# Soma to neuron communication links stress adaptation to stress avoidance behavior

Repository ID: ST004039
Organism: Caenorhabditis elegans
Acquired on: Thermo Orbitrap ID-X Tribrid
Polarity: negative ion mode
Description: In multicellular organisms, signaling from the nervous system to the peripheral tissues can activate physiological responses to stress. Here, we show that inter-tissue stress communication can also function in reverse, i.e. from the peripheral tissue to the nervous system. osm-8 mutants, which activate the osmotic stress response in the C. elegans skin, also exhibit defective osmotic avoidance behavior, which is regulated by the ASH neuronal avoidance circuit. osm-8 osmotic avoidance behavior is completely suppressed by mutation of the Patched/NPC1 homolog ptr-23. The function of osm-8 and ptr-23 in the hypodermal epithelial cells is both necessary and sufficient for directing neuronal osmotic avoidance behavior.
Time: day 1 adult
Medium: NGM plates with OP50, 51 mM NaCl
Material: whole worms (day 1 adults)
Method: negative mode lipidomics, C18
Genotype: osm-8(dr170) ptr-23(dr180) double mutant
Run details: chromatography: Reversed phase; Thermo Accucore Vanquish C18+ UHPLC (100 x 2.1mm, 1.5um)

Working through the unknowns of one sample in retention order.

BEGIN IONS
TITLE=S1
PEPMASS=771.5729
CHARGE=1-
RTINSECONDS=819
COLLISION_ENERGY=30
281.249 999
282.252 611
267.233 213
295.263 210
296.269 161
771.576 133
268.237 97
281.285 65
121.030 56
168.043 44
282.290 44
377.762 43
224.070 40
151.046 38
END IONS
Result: Probably PE 38:2, C43H82NO8P, as [M-H]-. The selected precursor is its M+1 isotope peak. (p = 0.88)

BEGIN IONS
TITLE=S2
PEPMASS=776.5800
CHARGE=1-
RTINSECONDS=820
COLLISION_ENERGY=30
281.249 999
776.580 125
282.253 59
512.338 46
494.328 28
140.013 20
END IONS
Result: Tentatively the lipid PC O-33:1 (C41H82NO7P, [M+HCOO]-). This scan alone may not settle the call. (p = 0.69).
Peaks:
  m/z 281.249 C18H33O2-
  m/z 776.580 C42H83NO9P- precursor

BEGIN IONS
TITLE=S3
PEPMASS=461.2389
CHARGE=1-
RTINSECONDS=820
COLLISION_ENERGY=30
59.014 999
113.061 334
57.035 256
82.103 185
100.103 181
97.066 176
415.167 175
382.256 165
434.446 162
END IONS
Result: Best ion formula, uncertain: C22H37O10-. (p = 0.57) The spectrum may be mixed.
Peaks:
  m/z 57.035 C3H5O-
  m/z 59.014 C2H3O2-
  m/z 97.066 C6H9O-
  m/z 113.061 C6H9O2-

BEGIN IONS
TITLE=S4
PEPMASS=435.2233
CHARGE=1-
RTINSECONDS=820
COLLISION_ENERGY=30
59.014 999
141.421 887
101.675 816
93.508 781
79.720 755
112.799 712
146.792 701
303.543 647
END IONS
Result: Ion formula C20H35O10-; adduct and structure open. This scan alone may not settle the call. Some main peaks are unassigned, so the spectrum may be mixed. The spectrum may be mixed.

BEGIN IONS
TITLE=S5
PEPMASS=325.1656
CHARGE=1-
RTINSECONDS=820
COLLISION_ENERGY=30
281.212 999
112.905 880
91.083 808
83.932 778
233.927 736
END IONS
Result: Best ion formula, uncertain: C17H25O6-. Another ion of the same compound would help confirm this. Some main peaks are unassigned, so the spectrum may be mixed. The spectrum may be mixed.

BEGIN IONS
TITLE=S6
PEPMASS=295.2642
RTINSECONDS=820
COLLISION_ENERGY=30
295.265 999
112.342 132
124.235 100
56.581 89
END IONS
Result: Ion formula C19H35O2-; adduct and structure open. May be an in-source fragment. The spectrum may be mixed.

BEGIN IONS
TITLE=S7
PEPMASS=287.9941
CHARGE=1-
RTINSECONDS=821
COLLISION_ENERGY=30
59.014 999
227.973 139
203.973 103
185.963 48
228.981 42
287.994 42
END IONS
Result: Mass differences fit C2H4O2 to 227.973. Candidate ion formulas, none certain: C8H8N3O5P2- (74% of fragment height); C6H11NO8PS- (74% of fragment height). If right, neutral C8H9N3O5P2, [M-H]-. Assuming C8H8N3O5P2-: peaks explained: 227.973 C6H4N3O3P2-, 203.973 C4H4N3O3P2-, 59.014 C2H3O2-.

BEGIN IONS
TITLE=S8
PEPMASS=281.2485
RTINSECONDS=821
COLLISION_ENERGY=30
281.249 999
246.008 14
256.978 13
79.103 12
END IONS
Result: Best ion formula, uncertain: C18H33O2-. This scan alone may not settle the call.
